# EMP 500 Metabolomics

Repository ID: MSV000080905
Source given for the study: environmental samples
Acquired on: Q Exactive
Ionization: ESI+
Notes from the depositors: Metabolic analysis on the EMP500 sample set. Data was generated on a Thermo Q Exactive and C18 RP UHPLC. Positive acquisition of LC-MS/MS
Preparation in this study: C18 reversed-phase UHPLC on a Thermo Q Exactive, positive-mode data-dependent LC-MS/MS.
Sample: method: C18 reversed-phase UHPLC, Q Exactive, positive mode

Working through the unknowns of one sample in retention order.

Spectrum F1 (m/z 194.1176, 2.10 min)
58.066 160 C3H8N+
59.050 6
59.073 8
89.060 61
107.049 25 C7H7O+ (loss of C4H9NO)
133.086 15
135.044 483 C8H7O2+ (loss of C3H9N)
136.047 20
152.107 5
194.118 999 C11H16NO2+ (precursor)
Likely formula C11H16NO2 ([M]+, ion C11H16NO2+). Confidence 0.87.
Structure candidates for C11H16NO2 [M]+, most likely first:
  (4-carboxyphenyl)methyl-trimethylazanium, C[N+](C)(C)Cc1ccc(C(=O)O)cc1 0.57
  (3-carboxyphenyl)methyl-trimethylazanium, C[N+](C)(C)Cc1cccc(C(=O)O)c1 0.06
  not listed 0.37

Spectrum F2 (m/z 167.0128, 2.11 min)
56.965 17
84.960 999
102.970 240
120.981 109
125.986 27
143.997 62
Likely inorganic or metal-containing ion. Confidence 0.80.

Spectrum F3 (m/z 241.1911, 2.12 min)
60.045 84 C2H6NO+
73.029 32
74.097 23
80.948 29
81.069 28
89.060 45
93.915 17
95.085 26
108.903 18
109.065 167 C7H9O+
109.101 30
133.086 31
137.096 515 C9H13O+
151.005 21
154.123 999 C9H16NO+ (loss of C4H9NO)
155.126 38
178.123 85 C11H16NO+ (loss of C2H9NO)
182.154 40
195.123 78
196.133 843 C11H18NO2+ (loss of C2H7N)
197.136 40
199.179 23
Likely formula C13H24N2O2 ([M+H]+, ion C13H25N2O2+). Confidence 0.81.

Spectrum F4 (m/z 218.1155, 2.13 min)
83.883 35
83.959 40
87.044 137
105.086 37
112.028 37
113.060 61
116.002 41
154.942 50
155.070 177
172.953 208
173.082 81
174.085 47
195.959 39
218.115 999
Ion formula probably C11H17NNaO2+. This scan alone may not settle the call.

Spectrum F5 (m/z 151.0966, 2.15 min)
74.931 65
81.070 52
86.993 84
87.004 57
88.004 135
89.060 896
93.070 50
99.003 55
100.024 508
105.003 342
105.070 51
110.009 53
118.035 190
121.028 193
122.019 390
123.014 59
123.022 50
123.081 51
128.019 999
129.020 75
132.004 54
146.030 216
Likely formula C6H14O4 ([M+H]+, ion C6H15O4+). Some main peaks are unassigned, so the spectrum may be mixed.

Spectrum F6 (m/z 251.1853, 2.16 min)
57.034 57 C3H5O+
59.050 999 C3H7O+
75.056 303
80.948 25
84.960 10
117.091 143 C6H13O2+
175.133 11
178.050 20
251.185 21 C12H27O5+ (precursor)
[M+H]+ of C12H26O5; best candidate, uncertain: Tetrapropylene glycol, CC(O)COC(C)COC(C)COC(C)CO. Likely class: Organooxygen compounds. Confidence 0.51.
Structure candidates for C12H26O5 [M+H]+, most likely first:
  Tetrapropylene glycol, CC(O)COC(C)COC(C)COC(C)CO 0.51
  CC(O)COCC(C)OC(C)COCC(C)O 0.07
  1-[2-[2-(2-hydroxypropoxy)propoxy]propoxy]propan-2-ol, CC(O)COCC(C)OCC(C)OCC(C)O 0.06
  3-[3-[3-(3-hydroxypropoxy)propoxy]propoxy]propan-1-ol, OCCCOCCCOCCCOCCCO 0.04
  not listed 0.32

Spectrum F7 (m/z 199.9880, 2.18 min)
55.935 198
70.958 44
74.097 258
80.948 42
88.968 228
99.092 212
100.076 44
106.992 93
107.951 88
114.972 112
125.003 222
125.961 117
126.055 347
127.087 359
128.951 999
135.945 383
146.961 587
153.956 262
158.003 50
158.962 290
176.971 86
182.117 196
Likely inorganic or metal-containing ion. Confidence 0.80.

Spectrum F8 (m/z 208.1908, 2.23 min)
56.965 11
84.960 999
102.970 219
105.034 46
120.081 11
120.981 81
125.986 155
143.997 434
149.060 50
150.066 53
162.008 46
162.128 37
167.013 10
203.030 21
Ion formula probably C10H26NO3+. This spectrum alone may not be enough to confirm it. Some main peaks are unassigned, so the spectrum may be mixed.

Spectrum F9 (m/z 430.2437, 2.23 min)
59.050 39
81.070 60 C6H9+
84.081 54 C5H10N+ tetrahydropyridinium (piperidine type)
87.044 23
89.060 103 C4H9O2+ from *CCC(=O)OC
99.044 45 C5H7O2+
102.091 65 C5H12NO+
103.075 26
115.039 112 C5H7O3+ from *C(=O)CCC(=O)OC
123.117 247 C9H15+
133.086 64 C6H13O3+
147.102 26
159.065 262 C7H11O4+ from *CCOC(=O)CCC(=O)OC
176.092 44 C7H14NO4+
216.123 999 C10H18NO4+
217.127 64
242.139 35
430.244 279 C21H36NO8+ (precursor)
Likely COC(=O)CCC(=O)OCCN1C(C)(C)CC(OC(=O)CCC(=O)OC)CC1(C)C (C21H35NO8, [M+H]+). Confidence 0.77.
Structure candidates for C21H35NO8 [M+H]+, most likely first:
  COC(=O)CCC(=O)OCCN1C(C)(C)CC(OC(=O)CCC(=O)OC)CC1(C)C 0.77
  not listed 0.23

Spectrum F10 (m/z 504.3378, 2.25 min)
53.998 29
60.990 33
75.952 36
87.044 139 C4H7O2+
89.060 999 C4H9O2+
102.091 57
103.075 37
123.966 41
133.086 589 C6H13O3+
177.112 197 C8H17O4+
239.901 35
306.365 40
394.239 40
[M+NH4]+ of C22H46O11; best candidate, uncertain: CCOCCOCCOCCOCCOCCOCCOCCOCCOCCOCCO. Confidence 0.61.
Structure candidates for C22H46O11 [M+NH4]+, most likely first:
  CCOCCOCCOCCOCCOCCOCCOCCOCCOCCOCCO 0.61
  OCCOCCOCCOCCOCCCCOCCOCCOCCOCCOCCO 0.03
  not listed 0.36

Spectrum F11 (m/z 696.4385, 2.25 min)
51.077 18
73.926 20
87.044 181 C4H7O2+
89.060 999 C4H9O2+ from *CCOCCO
90.063 27
107.071 34
133.086 575 C6H13O3+ from *CCOCCOCCO
152.196 22
177.112 144 C8H17O4+ from *CCOCCOCCOCCO
221.138 33
333.891 24
592.673 28
686.880 25
Likely HO-PEG15-OH, OCCOCCOCCOCCOCCOCCOCCOCCOCCOCCOCCOCCOCCOCCOCCO (C30H62O16, [M+NH4]+). Likely class: Organooxygen compounds. Confidence 0.89.
Structure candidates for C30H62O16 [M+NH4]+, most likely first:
  HO-PEG15-OH, OCCOCCOCCOCCOCCOCCOCCOCCOCCOCCOCCOCCOCCOCCOCCO 0.89
  not listed 0.11

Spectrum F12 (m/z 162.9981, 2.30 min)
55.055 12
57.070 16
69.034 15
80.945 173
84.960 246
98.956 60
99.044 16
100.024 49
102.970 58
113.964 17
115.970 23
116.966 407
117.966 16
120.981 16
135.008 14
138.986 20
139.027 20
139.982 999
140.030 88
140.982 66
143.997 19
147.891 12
Likely inorganic or metal-containing ion. This scan alone may not settle the call. Confidence 0.78.

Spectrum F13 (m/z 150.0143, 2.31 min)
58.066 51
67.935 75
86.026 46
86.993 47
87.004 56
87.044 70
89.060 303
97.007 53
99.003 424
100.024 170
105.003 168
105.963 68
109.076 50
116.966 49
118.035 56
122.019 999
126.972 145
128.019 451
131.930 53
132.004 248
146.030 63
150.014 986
Losses from the precursor: H2O to 132.004, CO to 122.019.

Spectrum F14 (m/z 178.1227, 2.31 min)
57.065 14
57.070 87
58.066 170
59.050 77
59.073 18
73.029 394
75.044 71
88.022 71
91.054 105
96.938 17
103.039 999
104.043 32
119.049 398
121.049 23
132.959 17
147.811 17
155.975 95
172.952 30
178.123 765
Likely formula C11H16NO ([M]+, ion C11H16NO+).

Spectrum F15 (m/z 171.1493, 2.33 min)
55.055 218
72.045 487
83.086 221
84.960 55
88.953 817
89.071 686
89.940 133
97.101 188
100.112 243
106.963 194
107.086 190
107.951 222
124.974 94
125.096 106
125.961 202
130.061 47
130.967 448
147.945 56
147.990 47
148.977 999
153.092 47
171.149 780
Likely formula C9H18N2O ([M+H]+, ion C9H19N2O+).

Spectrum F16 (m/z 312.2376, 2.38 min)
59.050 52 C3H7O+
59.061 39
73.029 157 C3H5O2+
73.065 138 C4H9O+
75.996 27
84.960 42
89.060 853 C4H9O2+
131.107 61 C7H15O2+
133.086 625 C6H13O3+
151.097 46 C6H15O4+
175.134 33
177.113 50
192.912 38
239.149 999 C10H23O6+ (loss of C4H11N)
248.901 130
266.911 77
283.051 39
Ion formula probably C14H34NO6+. Confidence 0.51.

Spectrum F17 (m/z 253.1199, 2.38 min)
69.070 174 C5H9+
98.984 361 H4O4P+
167.047 999 C5H12O4P+ (loss of C5H10O)
168.050 19
229.075 18
253.120 63 C10H22O5P+ (precursor)
Ion formula probably C10H22O5P+. Confidence 0.71.
Structure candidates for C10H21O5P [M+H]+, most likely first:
  CC(C)(CO)COP1(=O)OCC(C)(C)CO1 (in silico) 0.14
  CCC(OP1(=O)OCC(C)(C)CO1)C(C)O 0.07
  not listed 0.79

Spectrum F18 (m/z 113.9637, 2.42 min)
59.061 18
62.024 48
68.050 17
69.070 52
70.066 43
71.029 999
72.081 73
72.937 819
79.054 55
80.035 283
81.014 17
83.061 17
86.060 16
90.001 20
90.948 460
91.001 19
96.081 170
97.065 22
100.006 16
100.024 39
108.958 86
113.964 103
Likely iron adduct ion: FeC2H4NO+. This scan alone may not settle the call. Confidence 0.95.

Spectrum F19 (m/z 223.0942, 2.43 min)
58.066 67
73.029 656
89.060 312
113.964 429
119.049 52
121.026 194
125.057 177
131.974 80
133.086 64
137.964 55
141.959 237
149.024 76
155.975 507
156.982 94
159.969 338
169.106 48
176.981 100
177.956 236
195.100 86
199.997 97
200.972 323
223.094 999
Ion formula probably C10H16NaO4+. This scan alone may not settle the call.

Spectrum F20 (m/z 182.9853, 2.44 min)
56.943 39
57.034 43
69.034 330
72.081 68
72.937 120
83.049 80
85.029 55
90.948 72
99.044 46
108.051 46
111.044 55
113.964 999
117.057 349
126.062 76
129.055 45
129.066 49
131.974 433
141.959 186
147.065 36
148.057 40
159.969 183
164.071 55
Likely inorganic or metal-containing ion. This scan alone may not settle the call. Confidence 0.78.

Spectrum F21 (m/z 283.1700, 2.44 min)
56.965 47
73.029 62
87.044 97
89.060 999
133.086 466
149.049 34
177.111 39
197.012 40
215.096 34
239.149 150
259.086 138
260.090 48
Fragments with one fitting formula: 133.086 C6H13O3+, 89.060 C4H9O2+, 87.044 C4H7O2+, 73.029 C3H5O2+.

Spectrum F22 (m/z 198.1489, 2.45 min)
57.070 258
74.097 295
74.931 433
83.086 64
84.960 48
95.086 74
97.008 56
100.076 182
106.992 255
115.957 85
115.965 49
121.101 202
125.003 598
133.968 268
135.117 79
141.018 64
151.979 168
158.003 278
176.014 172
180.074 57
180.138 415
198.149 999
Ion formula probably C11H20NO2+.
